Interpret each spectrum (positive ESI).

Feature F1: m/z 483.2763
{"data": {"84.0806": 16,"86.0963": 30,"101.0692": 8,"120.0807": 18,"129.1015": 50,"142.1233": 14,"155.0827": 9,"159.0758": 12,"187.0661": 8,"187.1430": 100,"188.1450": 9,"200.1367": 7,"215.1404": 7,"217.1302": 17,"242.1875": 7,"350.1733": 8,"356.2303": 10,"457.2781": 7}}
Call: Fragments with one fitting formula: 120.0807 C8H10N+, 86.0963 C5H12N+, 84.0806 C5H10N+. Observed at 4.0 min.

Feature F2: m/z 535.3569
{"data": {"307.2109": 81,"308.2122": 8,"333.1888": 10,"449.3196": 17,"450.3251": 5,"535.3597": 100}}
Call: Tentative formulas, best first: C30H51N2O4S+ (100% of fragment height). Observed at 5.7 min.

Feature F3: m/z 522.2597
{"data": {"120.9643": 5,"184.0720": 21,"185.0788": 7,"195.0025": [13, "C3H9NaO6P+"],"228.9800": 5,"341.1796": 19,"342.1791": 6,"359.2580": [13, "C23H35O3+"],"381.2423": 4,"399.2506": 9,"461.2064": [14, "C23H35NaO6P+ (C2H7NO lost)"],"477.1721": 62,"478.1758": 21,"479.2169": [100, "C23H37NaO7P+ (C2H5N lost)"],"480.2199": 28,"495.1813": 22,"496.1846": 7,"522.2582": [10, "precursor"]}}
Call: A weak lead: LPE 20:5, C25H42NO7P, [M+Na]+. Observed at 6.5 min.

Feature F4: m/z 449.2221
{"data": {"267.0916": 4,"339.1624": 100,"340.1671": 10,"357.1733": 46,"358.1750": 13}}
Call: Tentative formulas, best first: C22H33N4O4S+ (100% of fragment height). Observed at 7.0 min.

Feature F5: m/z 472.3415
{"data": {"85.0287": [6, "C4H5O2+"],"91.0529": [6, "C7H7+"],"95.0831": 6,"105.0708": 6,"107.0859": [8, "C8H11+"],"109.0991": 6,"119.0835": 7,"121.0998": [10, "C9H13+"],"133.0990": 6,"144.1015": [5, "C7H14NO2+"],"145.1036": 6,"147.1153": [7, "C11H15+"],"159.1154": [5, "C12H15+"],"365.1726": 7,"472.3423": [100, "precursor"]}}
Call: Ion formula C29H46NO4+; adduct and structure open. A better scan would help confirm this. Observed at 7.1 min.

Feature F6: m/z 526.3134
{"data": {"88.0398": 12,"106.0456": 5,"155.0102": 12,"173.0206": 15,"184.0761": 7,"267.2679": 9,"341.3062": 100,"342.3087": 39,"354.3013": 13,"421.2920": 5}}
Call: Best ion formula, uncertain: C24H49NO9P+. Another ion of the same compound would help confirm this. Observed at 7.5 min.

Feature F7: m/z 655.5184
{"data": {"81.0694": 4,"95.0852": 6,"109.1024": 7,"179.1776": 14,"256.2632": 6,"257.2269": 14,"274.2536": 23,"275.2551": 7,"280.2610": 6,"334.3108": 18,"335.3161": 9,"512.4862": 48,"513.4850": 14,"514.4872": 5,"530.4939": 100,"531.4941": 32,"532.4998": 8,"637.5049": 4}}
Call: Tentative formulas, best first: C37H72N2O5P+ (94% of fragment height). Fragments with one fitting formula: 95.0852 C7H11+. Observed at 9.9 min.

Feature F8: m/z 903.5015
{"data": {"81.0698": [5, "C6H9+"],"121.1014": [7, "C9H13+"],"131.0847": [6, "C10H11+"],"135.1133": 5,"145.0975": 9,"147.1156": [6, "C11H15+"],"159.1148": 9,"188.0880": 7,"201.1639": [17, "C15H21+"],"267.2070": [7, "C13H32O3P+"],"359.2584": [51, "C23H35O3+"],"360.2633": 9,"603.5349": [57, "C39H71O4+"],"604.5368": 10,"605.5427": 7,"643.4719": 100,"644.4765": 50,"645.4764": 10}}
Call: A weak lead: PI 40:10, C49H75O13P, [M+H]+. Observed at 9.9 min.

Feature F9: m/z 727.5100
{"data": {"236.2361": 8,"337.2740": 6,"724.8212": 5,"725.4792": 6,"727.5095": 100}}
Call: Best ion formula, uncertain: C41H74O8P+. The selected precursor is its M+2 isotope peak. Observed at 11.1 min.

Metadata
Source given for the study: food metagenome
Acquired on: maXis
Preparation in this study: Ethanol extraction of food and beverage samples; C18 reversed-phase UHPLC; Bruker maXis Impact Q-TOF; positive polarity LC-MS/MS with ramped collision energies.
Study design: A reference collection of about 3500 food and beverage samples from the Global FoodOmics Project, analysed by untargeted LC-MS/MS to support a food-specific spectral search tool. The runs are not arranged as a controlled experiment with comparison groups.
Sample: extract: ethanol; material: food and beverage; method: C18 RP-UHPLC, Bruker maXis Impact Q-TOF, positive mode LC-MS/MS
Project: Global Foodomics dataset 3500
